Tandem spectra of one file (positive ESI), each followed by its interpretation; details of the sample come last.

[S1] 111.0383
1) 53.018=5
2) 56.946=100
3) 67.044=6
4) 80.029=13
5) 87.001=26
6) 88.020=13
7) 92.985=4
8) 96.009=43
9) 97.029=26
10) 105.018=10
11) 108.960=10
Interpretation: Unassigned. RT 310 s.

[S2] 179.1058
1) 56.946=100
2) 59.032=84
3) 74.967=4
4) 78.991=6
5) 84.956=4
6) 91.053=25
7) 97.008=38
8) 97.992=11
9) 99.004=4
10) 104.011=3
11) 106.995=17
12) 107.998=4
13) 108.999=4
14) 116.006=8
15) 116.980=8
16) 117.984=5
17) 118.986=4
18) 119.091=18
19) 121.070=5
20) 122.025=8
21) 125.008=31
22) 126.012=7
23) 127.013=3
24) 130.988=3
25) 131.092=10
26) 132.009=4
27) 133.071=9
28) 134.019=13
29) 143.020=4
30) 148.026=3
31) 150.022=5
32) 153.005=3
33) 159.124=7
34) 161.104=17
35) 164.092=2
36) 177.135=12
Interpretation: Ion formula probably C11H15O2+. Much of the strong signal is not assigned to this ion. RT 359 s.

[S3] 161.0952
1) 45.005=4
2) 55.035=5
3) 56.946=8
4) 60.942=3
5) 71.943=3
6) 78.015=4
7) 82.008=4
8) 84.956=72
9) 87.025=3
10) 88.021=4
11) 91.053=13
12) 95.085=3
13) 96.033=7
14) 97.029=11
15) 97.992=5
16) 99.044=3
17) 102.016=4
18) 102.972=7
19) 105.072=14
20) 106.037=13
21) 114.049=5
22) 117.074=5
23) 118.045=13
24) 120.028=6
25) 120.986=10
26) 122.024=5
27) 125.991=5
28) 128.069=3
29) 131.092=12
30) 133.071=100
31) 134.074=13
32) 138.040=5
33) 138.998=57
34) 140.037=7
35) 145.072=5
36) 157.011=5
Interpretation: Ion formula probably C11H13O+. A better scan would help confirm this. Much of the strong signal is not assigned to this ion. RT 360 s.

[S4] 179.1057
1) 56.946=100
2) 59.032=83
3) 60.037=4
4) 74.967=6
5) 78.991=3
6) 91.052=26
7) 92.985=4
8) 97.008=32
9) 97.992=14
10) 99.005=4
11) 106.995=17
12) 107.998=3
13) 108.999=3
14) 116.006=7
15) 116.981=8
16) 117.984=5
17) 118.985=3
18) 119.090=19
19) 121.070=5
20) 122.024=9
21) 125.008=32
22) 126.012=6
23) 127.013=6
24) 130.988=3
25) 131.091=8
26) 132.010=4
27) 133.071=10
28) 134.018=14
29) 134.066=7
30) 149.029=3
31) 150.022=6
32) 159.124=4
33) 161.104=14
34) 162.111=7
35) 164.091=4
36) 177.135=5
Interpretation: Ion formula probably C11H15O2+. Much of the strong signal is not assigned to this ion. RT 361 s.

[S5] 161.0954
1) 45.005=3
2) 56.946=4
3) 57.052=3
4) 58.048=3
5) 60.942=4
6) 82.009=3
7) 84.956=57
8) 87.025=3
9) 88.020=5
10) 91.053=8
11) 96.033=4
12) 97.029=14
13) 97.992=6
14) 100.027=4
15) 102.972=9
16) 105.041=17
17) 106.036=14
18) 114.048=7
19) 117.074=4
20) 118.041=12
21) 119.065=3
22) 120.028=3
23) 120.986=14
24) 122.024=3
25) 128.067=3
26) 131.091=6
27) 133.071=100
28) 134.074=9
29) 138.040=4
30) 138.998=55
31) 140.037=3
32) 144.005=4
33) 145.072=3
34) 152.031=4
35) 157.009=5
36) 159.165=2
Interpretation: Ion formula probably C11H13O+. A better scan would help confirm this. Much of the strong signal is not assigned to this ion. RT 362 s.

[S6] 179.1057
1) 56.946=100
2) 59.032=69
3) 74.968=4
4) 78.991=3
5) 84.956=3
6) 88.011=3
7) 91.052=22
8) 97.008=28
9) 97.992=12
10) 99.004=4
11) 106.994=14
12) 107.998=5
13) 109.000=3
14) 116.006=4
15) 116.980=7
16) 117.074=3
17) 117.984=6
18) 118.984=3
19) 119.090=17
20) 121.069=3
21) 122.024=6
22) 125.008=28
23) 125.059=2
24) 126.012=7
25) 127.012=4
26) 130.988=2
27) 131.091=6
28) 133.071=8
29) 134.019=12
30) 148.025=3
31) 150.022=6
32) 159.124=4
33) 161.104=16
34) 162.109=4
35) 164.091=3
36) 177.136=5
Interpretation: Ion formula probably C11H15O2+. Much of the strong signal is not assigned to this ion. RT 364 s.

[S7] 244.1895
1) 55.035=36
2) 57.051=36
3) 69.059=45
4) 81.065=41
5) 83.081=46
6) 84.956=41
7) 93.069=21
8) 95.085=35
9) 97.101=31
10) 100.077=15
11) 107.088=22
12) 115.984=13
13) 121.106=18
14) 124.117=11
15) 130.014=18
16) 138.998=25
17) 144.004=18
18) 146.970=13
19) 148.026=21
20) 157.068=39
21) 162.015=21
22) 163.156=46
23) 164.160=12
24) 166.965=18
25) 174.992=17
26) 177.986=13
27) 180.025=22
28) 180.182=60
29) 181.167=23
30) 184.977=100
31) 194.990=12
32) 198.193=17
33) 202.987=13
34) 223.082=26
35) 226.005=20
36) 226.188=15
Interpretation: C13H26NO3+; most likely C13H25NO3 as [M+H]+. No structure assigned. Much of the strong signal is not assigned to this ion. RT 413 s.

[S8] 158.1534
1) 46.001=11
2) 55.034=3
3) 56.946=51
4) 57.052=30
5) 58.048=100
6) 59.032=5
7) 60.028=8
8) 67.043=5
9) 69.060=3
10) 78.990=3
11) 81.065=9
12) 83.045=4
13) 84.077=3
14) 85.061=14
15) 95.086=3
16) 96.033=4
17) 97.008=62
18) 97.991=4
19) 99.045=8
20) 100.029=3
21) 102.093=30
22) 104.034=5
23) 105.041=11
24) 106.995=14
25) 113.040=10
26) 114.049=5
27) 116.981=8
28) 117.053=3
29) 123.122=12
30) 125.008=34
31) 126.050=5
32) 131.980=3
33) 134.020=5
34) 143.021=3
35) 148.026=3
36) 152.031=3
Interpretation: Not annotated. RT 435 s.

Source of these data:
Source: Taonia atomaria
Mass spectrometer: LCMS-qTOF
Preparation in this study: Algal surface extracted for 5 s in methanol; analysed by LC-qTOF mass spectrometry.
Extract: methanol, 5 s surface dip
Material: algal surface extract
Dataset: Taonia atomaria EMPREINTES project
Repository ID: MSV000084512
